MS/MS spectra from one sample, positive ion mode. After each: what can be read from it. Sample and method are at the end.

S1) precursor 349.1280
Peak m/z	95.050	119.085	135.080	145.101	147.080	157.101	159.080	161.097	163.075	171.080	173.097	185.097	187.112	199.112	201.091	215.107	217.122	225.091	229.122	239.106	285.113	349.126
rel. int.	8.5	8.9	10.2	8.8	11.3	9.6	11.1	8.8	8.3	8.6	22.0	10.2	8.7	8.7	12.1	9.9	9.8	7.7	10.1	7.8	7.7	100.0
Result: By mass alone: 157.101 C12H13+, 145.101 C11H13+, 119.085 C9H11+, 95.050 C6H7O+. Observed at 1.2 min.

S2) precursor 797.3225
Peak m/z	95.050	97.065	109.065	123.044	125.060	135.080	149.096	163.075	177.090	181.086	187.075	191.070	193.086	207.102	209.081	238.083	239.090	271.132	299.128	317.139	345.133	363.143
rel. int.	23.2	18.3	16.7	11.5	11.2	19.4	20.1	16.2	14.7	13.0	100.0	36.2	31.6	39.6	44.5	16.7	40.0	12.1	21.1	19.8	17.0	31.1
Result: By mass alone: 149.096 C10H13O+, 135.080 C9H11O+, 109.065 C7H9O+, 97.065 C6H9O+, 95.050 C6H7O+. Observed at 1.3 min.

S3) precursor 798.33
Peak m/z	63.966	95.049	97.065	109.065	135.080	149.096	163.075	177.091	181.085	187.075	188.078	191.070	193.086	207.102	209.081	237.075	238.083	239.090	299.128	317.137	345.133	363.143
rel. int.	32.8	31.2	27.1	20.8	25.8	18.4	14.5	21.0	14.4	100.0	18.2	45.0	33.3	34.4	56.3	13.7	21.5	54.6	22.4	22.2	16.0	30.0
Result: Ion formula probably C38H53O18+. The selected precursor is its M+1 isotope peak. (p = 0.73). Observed at 1.3 min.

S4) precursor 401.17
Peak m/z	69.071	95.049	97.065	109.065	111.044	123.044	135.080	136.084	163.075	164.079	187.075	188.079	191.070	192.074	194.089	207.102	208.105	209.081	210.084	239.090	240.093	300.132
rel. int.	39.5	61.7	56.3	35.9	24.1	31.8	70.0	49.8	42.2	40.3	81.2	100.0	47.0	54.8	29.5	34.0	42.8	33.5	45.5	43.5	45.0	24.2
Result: By mass alone: 135.080 C9H11O+, 109.065 C7H9O+, 97.065 C6H9O+, 95.049 C6H7O+, 69.071 C5H9+. Observed at 1.3 min.

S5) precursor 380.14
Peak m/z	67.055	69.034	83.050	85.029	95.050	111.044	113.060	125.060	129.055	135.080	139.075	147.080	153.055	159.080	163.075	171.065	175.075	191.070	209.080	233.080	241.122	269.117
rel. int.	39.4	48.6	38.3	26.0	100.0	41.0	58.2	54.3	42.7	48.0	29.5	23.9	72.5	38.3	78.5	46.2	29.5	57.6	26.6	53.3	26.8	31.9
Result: Ion formula probably C19H23O8+. The selected precursor is its M+1 isotope peak. (p = 0.76). Observed at 1.3 min.

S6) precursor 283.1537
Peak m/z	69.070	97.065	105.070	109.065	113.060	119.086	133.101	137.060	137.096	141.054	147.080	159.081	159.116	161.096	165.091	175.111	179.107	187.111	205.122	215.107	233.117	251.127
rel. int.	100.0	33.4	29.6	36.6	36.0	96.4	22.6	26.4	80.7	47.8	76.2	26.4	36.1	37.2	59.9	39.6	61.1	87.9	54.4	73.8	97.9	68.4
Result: By mass alone: 137.096 C9H13O+, 119.086 C9H11+, 113.060 C6H9O2+, 109.065 C7H9O+, 69.070 C5H9+. Observed at 1.4 min.

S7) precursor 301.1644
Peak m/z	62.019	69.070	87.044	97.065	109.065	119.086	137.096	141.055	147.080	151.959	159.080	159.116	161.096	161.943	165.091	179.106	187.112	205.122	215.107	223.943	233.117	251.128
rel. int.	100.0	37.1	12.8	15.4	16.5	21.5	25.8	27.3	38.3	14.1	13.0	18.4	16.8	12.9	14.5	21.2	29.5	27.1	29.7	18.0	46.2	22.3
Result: By mass alone: 119.086 C9H11+, 109.065 C7H9O+, 97.065 C6H9O+, 87.044 C4H7O2+, 69.070 C5H9+. Observed at 1.4 min.

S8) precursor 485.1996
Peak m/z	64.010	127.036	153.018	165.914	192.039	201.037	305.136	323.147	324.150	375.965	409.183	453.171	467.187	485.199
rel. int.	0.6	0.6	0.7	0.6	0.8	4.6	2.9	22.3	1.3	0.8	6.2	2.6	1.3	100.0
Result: No confident match or formula. Observed at 1.4 min.

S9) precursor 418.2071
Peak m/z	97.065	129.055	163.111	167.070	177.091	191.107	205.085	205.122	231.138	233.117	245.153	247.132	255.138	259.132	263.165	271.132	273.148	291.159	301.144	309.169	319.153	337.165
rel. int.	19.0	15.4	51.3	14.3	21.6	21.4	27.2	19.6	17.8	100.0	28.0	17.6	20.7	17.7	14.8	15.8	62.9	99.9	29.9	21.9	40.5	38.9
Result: By mass alone: 129.055 C6H9O3+, 97.065 C6H9O+. Observed at 1.5 min.

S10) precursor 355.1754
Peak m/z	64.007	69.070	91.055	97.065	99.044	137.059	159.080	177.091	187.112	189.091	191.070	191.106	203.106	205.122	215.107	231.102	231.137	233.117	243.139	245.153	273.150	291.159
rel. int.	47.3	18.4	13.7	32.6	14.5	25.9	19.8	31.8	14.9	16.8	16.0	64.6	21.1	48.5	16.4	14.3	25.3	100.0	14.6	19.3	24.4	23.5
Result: By mass alone: 99.044 C5H7O2+, 97.065 C6H9O+, 91.055 C7H7+, 69.070 C5H9+. Observed at 1.5 min.

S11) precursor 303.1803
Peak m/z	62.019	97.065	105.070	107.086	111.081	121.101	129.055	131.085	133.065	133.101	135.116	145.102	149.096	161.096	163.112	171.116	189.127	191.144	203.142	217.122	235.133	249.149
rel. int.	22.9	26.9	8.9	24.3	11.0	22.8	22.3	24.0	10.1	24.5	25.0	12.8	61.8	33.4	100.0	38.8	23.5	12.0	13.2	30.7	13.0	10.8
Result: By mass alone: 135.116 C10H15+, 129.055 C6H9O3+, 121.101 C9H13+, 107.086 C8H11+, 97.065 C6H9O+. Observed at 1.6 min.

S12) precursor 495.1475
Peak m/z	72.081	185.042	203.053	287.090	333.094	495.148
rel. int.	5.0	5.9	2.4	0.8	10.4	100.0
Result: By mass alone: 72.081 C4H10N+. Observed at 1.6 min.

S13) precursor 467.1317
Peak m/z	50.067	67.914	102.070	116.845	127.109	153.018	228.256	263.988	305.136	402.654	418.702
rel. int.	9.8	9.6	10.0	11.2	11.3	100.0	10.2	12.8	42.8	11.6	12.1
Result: Unassigned. Observed at 1.7 min.

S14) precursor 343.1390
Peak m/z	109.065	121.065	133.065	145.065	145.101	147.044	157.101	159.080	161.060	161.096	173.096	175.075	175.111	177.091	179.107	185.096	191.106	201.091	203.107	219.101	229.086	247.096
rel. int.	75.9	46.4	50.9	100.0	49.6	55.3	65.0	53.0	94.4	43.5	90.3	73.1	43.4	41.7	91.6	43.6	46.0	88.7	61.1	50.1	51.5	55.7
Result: By mass alone: 145.101 C11H13+, 121.065 C8H9O+, 109.065 C7H9O+. Observed at 1.7 min.

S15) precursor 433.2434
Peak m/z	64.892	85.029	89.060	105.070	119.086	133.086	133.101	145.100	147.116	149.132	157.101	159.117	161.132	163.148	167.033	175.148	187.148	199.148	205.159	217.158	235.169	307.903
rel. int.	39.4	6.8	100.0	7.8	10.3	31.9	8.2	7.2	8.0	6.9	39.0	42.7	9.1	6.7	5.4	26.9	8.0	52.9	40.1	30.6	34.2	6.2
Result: By mass alone: 161.132 C12H17+, 159.117 C12H15+, 157.101 C12H13+, 119.086 C9H11+, 89.060 C4H9O2+. Often a marker: 89.060 (polyethylene glycol unit); isomers are possible. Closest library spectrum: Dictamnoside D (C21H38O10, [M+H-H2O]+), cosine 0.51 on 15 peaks; too weak to name it. Observed at 1.7 min.

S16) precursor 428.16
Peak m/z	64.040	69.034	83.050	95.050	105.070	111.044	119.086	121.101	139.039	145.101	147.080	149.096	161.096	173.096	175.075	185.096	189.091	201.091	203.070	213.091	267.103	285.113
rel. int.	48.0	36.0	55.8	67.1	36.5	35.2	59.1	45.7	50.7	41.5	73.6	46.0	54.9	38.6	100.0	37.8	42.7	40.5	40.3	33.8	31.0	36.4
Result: By mass alone: 139.039 C7H7O3+, 121.101 C9H13+, 119.086 C9H11+, 95.050 C6H7O+, 83.050 C5H7O+. Observed at 1.8 min.

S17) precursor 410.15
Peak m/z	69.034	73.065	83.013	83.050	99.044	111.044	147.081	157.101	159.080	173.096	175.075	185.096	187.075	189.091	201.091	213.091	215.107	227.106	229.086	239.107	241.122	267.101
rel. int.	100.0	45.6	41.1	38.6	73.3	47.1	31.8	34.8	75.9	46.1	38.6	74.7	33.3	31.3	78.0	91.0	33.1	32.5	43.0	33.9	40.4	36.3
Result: By mass alone: 111.044 C6H7O2+, 99.044 C5H7O2+, 83.013 C4H3O2+, 73.065 C4H9O+, 69.034 C4H5O+. Observed at 1.8 min.

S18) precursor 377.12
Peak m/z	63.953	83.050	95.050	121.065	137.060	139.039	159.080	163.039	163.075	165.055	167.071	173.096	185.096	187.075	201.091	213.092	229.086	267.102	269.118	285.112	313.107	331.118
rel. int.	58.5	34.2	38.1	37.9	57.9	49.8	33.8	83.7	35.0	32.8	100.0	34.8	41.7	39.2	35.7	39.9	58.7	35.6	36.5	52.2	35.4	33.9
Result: By mass alone: 139.039 C7H7O3+, 121.065 C8H9O+, 95.050 C6H7O+, 83.050 C5H7O+. Observed at 1.8 min.

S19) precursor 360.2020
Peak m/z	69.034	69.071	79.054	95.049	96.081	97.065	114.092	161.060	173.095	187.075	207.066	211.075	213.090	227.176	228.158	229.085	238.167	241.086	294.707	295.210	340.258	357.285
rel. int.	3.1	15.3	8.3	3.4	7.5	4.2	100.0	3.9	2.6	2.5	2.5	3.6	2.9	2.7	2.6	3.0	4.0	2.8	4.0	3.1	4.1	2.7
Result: By mass alone: 114.092 C6H12NO+, 96.081 C6H10N+, 79.054 C6H7+, 69.071 C5H9+. Observed at 1.8 min.

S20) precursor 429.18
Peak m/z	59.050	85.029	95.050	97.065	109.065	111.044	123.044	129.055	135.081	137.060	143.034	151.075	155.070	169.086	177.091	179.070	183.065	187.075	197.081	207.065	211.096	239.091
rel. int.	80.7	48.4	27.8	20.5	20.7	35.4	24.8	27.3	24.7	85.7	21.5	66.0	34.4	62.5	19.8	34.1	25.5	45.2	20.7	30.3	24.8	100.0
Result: By mass alone: 129.055 C6H9O3+, 111.044 C6H7O2+, 95.050 C6H7O+, 85.029 C4H5O2+, 59.050 C3H7O+. Observed at 1.9 min.

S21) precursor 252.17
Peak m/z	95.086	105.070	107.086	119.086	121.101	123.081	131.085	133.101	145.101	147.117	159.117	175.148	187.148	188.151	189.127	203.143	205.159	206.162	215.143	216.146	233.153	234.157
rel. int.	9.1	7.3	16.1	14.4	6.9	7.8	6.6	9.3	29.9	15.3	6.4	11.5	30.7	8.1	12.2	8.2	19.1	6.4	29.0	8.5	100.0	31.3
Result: By mass alone: 147.117 C11H15+, 145.101 C11H13+, 133.101 C10H13+, 119.086 C9H11+, 107.086 C8H11+. Observed at 1.9 min.

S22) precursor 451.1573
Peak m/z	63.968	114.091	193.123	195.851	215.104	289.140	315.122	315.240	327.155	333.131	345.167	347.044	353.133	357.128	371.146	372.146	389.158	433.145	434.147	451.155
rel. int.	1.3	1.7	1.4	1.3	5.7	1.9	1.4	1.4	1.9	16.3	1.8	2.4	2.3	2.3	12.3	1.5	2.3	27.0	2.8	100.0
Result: Unassigned. Observed at 1.9 min.

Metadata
Organism or sample type: Euphorbiaceae
Instrument: Q-Exactive Plus
Preparation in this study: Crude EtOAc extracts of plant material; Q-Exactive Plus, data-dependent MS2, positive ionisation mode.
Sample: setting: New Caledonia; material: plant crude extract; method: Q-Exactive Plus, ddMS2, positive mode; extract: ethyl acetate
Dataset: New Caledonian Euphorbiaceae part1
